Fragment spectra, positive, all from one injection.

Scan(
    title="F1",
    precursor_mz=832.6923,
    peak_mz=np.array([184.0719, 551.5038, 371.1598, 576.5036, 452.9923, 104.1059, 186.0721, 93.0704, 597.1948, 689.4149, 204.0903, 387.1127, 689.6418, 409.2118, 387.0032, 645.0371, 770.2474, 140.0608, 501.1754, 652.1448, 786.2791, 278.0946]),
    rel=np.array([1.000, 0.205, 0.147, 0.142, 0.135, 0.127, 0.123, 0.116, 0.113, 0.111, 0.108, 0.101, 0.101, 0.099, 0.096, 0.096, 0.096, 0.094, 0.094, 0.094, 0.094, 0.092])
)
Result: Best ion formula, uncertain: C47H96N2O7P+. It comes off at 399 s.

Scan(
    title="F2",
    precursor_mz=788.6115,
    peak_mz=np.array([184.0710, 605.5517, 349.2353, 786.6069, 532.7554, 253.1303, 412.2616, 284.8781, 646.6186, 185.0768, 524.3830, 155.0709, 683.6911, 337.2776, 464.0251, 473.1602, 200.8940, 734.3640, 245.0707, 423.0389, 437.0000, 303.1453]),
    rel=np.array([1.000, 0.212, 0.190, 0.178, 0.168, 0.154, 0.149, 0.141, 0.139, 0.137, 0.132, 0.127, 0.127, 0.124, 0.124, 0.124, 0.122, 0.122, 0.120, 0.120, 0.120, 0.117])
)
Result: Best ion formula, uncertain: C44H87NO8P+. This scan alone may not settle the call. It comes off at 401 s.

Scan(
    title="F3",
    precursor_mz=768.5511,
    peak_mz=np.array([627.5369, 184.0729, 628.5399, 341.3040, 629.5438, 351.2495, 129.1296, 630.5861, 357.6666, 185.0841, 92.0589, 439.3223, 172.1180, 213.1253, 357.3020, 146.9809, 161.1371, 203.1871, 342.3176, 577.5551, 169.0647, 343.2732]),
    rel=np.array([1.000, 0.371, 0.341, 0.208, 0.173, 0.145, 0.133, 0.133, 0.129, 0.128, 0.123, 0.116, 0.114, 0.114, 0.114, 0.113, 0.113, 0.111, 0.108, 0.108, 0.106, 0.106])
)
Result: Best ion formula, uncertain: C43H79NO8P+. It comes off at 509 s.
Annotated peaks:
- 627.5369 C41H71O4+ loss of C2H8NO4P
- 577.5551 C38H73O3+ loss of C5H6NO5P
- 439.3223 C25H46NO3P+•
- 357.3020 C24H39NO+•
- 341.3040 C21H41O3+
- 213.1253 C8H22O4P+
- 185.0841 C12H11NO+•
- 169.0647 C12H9O+

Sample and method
Mass spectrometer: maXis
Run details: run type: blank
Dataset: WinCF pH Experiments
Keywords: cystic fibrosis
Accession: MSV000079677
